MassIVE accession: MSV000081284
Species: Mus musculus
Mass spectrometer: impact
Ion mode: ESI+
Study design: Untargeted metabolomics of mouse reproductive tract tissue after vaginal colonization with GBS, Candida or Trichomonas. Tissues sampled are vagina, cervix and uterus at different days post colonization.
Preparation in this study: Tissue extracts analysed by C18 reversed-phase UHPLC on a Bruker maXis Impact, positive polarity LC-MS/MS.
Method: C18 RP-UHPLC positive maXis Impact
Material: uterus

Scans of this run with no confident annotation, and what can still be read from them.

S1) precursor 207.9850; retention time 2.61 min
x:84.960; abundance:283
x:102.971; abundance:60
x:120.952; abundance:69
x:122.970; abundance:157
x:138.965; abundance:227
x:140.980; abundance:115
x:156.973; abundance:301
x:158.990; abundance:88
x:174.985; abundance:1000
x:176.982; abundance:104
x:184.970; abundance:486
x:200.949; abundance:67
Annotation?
Likely inorganic or metal-containing ion. Confidence 0.80.

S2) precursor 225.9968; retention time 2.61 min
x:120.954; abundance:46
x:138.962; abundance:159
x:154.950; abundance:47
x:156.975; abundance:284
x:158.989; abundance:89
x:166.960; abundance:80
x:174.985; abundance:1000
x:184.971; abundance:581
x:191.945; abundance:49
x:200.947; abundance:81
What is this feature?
Likely inorganic or metal-containing ion. Confidence 0.80.

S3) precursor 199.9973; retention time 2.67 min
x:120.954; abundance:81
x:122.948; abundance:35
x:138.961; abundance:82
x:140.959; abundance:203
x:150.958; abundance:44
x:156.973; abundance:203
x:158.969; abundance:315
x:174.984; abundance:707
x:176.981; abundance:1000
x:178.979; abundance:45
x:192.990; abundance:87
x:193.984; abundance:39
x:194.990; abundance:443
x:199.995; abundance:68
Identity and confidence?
Likely inorganic or metal-containing ion. Confidence 0.80.

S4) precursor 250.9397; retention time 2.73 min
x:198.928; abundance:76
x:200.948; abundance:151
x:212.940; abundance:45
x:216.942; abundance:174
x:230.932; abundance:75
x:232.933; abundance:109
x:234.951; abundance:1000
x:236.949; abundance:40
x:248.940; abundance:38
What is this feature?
Likely inorganic or metal-containing ion. Confidence 0.80.

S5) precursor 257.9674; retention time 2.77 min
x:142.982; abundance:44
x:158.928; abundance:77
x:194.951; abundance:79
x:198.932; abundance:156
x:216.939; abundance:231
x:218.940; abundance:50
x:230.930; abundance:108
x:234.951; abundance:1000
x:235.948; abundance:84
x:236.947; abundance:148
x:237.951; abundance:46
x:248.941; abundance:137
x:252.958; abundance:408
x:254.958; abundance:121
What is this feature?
Likely inorganic or metal-containing ion. Confidence 0.80.

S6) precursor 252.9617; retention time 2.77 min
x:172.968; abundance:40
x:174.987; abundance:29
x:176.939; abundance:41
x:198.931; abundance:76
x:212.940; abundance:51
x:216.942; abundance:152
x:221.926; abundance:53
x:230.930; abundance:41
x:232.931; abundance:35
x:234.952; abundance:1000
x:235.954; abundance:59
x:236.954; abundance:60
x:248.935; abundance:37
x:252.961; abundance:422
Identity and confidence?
Likely inorganic or metal-containing ion. Confidence 0.80.

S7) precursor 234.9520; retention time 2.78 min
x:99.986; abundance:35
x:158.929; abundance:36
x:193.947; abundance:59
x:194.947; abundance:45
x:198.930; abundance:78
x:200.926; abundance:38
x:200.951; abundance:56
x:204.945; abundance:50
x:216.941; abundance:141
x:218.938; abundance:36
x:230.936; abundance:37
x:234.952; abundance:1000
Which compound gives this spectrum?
Likely inorganic or metal-containing ion. Confidence 0.80.

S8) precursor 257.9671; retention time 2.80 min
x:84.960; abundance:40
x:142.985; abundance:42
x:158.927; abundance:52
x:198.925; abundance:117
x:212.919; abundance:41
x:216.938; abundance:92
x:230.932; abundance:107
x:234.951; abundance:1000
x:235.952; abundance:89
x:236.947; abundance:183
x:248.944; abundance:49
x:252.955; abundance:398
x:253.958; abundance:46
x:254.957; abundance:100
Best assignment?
Likely inorganic or metal-containing ion. Confidence 0.80.

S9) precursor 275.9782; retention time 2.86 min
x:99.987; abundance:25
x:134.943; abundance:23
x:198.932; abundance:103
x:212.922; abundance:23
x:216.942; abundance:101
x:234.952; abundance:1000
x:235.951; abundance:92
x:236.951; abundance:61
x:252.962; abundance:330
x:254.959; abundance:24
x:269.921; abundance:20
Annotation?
Likely inorganic or metal-containing ion. Confidence 0.80.

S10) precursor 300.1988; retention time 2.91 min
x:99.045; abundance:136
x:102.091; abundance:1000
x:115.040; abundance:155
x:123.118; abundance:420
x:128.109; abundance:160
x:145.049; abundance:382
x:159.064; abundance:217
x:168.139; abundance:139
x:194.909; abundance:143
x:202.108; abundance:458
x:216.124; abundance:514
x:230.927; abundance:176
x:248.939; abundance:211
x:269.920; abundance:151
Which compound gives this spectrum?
Reads as magnesium adduct ion (MgC12H31NO4Na+). Confidence 0.56.

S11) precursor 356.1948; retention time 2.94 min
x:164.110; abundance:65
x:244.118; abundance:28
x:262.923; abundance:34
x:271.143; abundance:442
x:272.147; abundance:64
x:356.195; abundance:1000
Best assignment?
Ion C18H27N3NaO3+, likely [M+Na]+ of C18H27N3O3; structure open. This ion alone may not settle the call. Confidence 0.85.
Fragment ions: 271.143 C14H20N2NaO2+ loss of C4H7NO; 356.195 precursor

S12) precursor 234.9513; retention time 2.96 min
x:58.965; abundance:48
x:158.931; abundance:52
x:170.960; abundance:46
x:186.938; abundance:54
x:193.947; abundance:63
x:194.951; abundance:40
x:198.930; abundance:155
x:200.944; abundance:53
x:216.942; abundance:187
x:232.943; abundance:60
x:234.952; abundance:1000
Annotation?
Likely inorganic or metal-containing ion. Confidence 0.80.

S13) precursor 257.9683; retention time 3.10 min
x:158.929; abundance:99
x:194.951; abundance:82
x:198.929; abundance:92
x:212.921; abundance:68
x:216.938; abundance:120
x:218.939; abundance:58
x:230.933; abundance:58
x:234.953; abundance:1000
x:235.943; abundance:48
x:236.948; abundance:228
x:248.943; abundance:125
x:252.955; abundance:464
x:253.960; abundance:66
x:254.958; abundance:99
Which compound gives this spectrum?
Likely inorganic or metal-containing ion. Confidence 0.80.

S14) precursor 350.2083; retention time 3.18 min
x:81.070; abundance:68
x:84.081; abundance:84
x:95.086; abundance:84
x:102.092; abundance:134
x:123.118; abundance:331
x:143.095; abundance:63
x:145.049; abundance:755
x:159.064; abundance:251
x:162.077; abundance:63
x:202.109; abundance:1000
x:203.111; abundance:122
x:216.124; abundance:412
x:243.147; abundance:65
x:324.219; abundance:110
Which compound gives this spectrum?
Ion C18H28N3O4+, likely [M+H]+ of C18H27N3O4; structure open. A better scan would help confirm this. Confidence 0.75.
Fragment ions: 81.070 C6H9+; 84.081 C5H10N+; 95.086 C7H11+; 102.092 C5H12NO+; 123.118 C9H15+; 145.049 C6H9O4+; 162.077 C6H12NO4+; 202.109 C9H16NO4+; 216.124 C10H18NO4+
Structure candidates for C18H27N3O4 [M+H]+, most likely first: Leu-Ala-Phe, CC(C)CC(N)C(=O)NC(C)C(=O)NC(Cc1ccccc1)C(=O)O, p=0.06; Phe-Ala-Ile, CCC(C)C(NC(=O)C(C)NC(=O)C(N)Cc1ccccc1)C(=O)O, p=0.06; Phe-Ile-Ala, CCC(C)C(NC(=O)C(N)Cc1ccccc1)C(=O)NC(C)C(=O)O, p=0.04; Ala-Phe-Leu, CC(C)CC(NC(=O)C(Cc1ccccc1)NC(=O)C(C)N)C(=O)O, p=0.04; Phe-Leu-Ala, CC(C)CC(NC(=O)C(N)Cc1ccccc1)C(=O)NC(C)C(=O)O, p=0.04; something else, p=0.76

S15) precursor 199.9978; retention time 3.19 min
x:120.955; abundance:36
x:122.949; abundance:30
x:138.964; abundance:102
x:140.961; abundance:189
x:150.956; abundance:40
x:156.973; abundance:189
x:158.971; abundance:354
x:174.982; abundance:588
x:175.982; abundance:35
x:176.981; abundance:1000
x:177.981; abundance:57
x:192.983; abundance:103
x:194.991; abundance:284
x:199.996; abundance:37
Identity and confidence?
Likely inorganic or metal-containing ion. Confidence 0.80.

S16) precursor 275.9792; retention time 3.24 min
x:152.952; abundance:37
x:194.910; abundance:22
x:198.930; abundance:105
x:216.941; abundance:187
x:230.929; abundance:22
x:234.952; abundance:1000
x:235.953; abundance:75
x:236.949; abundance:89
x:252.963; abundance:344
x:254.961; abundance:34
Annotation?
Likely inorganic or metal-containing ion. Confidence 0.80.

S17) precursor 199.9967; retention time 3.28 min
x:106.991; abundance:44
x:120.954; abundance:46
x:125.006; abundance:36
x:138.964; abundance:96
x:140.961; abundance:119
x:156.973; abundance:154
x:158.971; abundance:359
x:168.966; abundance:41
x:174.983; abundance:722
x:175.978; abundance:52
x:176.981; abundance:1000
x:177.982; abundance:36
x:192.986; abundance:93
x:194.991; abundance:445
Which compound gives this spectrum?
Likely inorganic or metal-containing ion. Confidence 0.80.

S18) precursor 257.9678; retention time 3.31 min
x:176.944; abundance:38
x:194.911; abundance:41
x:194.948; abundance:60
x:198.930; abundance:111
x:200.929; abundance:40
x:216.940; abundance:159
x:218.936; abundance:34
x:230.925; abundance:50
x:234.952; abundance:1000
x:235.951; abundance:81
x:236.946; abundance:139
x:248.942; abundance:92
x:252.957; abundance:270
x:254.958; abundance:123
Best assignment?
Likely inorganic or metal-containing ion. Confidence 0.80.

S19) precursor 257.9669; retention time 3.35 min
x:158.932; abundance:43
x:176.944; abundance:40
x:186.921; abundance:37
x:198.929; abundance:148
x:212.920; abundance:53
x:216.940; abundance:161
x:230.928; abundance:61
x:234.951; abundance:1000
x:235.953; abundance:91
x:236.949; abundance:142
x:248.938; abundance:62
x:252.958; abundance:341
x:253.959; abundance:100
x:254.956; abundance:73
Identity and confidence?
Likely inorganic or metal-containing ion. Confidence 0.80.

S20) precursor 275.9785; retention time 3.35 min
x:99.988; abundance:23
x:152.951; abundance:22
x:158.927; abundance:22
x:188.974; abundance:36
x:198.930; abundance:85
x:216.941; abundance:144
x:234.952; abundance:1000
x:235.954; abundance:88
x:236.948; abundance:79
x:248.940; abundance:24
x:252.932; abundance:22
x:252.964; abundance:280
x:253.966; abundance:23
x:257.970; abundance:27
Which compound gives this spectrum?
Likely inorganic or metal-containing ion. Confidence 0.80.

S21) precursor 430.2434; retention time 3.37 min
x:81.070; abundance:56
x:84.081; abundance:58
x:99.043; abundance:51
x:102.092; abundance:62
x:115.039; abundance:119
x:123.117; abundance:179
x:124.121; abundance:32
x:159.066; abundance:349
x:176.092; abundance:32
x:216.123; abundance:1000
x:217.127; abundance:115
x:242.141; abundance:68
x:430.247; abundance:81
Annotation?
[M+H]+ of C21H35NO8, probably COC(=O)CCC(=O)OCCN1C(C)(C)CC(OC(=O)CCC(=O)OC)CC1(C)C. Likely class: Carboxylic acids and derivatives. Confidence 0.78.
Fragment ions: 81.070 C6H9+; 84.081 C5H10N+ tetrahydropyridinium (piperidine type); 102.092 C5H12NO+; 115.039 C5H7O3+ (piece *C(=O)CCC(=O)OC); 123.117 C9H15+; 159.066 C7H11O4+ (piece *CCOC(=O)CCC(=O)OC); 216.123 C10H18NO4+; 430.247 precursor
Structure candidates for C21H35NO8 [M+H]+, most likely first: COC(=O)CCC(=O)OCCN1C(C)(C)CC(OC(=O)CCC(=O)OC)CC1(C)C, p=0.78; something else, p=0.22

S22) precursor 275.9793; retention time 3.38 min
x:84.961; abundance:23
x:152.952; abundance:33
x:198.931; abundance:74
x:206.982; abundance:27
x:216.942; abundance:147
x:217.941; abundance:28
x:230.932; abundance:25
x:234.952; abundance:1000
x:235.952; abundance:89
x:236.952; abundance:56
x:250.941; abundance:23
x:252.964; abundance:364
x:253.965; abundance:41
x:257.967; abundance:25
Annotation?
Likely inorganic or metal-containing ion. Confidence 0.80.

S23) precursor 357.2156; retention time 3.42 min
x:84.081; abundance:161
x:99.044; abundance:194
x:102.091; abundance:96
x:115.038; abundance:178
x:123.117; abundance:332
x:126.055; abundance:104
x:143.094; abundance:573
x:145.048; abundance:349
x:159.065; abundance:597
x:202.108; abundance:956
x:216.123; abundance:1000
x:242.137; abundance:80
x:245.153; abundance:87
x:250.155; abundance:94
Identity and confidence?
Reads as magnesium adduct ion (MgC17H34N2O2Cl+). Confidence 0.51.

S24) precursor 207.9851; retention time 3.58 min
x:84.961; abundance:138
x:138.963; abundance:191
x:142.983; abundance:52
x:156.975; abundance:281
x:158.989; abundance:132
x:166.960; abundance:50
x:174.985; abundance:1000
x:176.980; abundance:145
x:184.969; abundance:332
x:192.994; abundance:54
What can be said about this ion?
Likely inorganic or metal-containing ion. Confidence 0.80.

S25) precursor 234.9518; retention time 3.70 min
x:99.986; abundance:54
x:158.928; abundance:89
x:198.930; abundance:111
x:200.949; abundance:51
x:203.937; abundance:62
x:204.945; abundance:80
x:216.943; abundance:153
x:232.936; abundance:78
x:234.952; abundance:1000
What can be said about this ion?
Likely inorganic or metal-containing ion. Confidence 0.80.

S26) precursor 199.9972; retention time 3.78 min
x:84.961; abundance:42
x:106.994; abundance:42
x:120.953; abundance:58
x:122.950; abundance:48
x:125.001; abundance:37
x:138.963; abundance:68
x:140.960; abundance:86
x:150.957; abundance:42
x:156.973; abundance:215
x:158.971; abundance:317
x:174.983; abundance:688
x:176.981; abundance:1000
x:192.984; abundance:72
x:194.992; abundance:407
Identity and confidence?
Likely inorganic or metal-containing ion. Confidence 0.80.

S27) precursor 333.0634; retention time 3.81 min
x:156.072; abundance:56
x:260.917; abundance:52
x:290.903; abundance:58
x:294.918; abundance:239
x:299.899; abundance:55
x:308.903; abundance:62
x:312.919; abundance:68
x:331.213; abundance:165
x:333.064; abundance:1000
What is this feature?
Ion formula C12H14N4NaO4S+; adduct and structure open. A better scan would help confirm this.

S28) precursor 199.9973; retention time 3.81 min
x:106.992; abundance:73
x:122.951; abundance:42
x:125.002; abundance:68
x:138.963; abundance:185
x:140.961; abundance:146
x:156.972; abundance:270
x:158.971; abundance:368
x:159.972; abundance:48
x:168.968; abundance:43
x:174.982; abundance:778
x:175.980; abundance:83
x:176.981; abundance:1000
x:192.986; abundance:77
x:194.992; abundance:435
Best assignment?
Likely inorganic or metal-containing ion. Confidence 0.80.

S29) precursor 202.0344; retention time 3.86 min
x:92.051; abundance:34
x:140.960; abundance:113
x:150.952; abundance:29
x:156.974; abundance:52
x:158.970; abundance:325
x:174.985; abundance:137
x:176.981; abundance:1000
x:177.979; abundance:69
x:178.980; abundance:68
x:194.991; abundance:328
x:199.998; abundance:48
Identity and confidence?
Likely inorganic or metal-containing ion. Confidence 0.80.
